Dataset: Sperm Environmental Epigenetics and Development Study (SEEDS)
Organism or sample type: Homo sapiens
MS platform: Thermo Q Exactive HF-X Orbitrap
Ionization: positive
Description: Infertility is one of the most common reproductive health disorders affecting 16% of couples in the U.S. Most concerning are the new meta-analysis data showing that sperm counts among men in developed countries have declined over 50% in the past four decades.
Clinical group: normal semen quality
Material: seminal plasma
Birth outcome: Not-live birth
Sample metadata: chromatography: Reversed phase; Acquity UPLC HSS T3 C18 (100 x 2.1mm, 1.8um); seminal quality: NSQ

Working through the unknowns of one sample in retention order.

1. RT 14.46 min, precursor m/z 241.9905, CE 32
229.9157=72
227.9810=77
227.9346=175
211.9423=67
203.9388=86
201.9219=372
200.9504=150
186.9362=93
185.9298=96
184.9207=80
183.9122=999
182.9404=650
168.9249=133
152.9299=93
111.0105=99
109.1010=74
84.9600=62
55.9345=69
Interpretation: Likely inorganic or metal-containing ion. (p = 0.80)

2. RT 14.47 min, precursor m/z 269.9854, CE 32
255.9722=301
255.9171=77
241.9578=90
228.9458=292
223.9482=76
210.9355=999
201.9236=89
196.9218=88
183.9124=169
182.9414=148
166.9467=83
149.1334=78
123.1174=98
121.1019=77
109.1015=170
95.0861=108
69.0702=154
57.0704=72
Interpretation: Likely inorganic or metal-containing ion. (p = 0.80)

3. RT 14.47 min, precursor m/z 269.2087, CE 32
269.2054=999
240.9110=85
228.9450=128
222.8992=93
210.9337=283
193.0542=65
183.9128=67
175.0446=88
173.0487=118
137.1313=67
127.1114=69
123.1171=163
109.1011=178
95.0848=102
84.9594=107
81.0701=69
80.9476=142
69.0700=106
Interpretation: Low-mass fragments fit 69.0700 C5H9+. Formula: undetermined. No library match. The spectrum may be mixed.

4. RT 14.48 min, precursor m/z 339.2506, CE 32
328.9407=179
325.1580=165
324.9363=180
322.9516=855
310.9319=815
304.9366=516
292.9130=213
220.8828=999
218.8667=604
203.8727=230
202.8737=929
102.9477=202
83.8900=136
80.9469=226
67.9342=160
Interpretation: Composition C18H36NaO4+; not identified further. This ion alone may not settle the call. The spectrum may be mixed.

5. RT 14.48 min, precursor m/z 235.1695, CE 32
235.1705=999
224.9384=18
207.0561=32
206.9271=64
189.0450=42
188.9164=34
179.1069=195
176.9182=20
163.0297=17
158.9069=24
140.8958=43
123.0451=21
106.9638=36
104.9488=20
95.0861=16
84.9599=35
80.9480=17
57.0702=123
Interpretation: Likely formula C15H22O2 ([M+H]+, ion C15H23O2+). The spectrum may be mixed.

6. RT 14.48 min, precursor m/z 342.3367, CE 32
342.3372=477 [C21H44NO2+ precursor]
283.2633=999 [C18H35O2+ (C3H9N lost)]
95.0858=23
71.0858=23
57.0705=25
Interpretation: [M]+ of C21H44NO2; a weak lead is hexadecanoylcholine, CCCCCCCCCCCCCCCC(=O)OCC[N+](C)(C)C or something close to it. Likely class: Organonitrogen compounds. (p = 0.52).
Chance of each structure for C21H44NO2 [M]+: hexadecanoylcholine, CCCCCCCCCCCCCCCC(=O)OCC[N+](C)(C)C, p=41% | not listed, p=59%

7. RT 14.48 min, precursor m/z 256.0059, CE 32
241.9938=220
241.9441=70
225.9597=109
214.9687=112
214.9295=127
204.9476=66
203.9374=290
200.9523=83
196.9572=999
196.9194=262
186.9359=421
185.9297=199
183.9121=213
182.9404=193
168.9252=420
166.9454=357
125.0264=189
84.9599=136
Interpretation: Likely inorganic or metal-containing ion. (p = 0.80)

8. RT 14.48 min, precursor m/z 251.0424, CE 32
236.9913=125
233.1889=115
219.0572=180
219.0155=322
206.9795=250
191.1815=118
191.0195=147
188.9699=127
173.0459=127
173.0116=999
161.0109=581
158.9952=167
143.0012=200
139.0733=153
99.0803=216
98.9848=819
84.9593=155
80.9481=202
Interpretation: Likely metal adduct ion. (p = 0.53) The spectrum may be mixed.
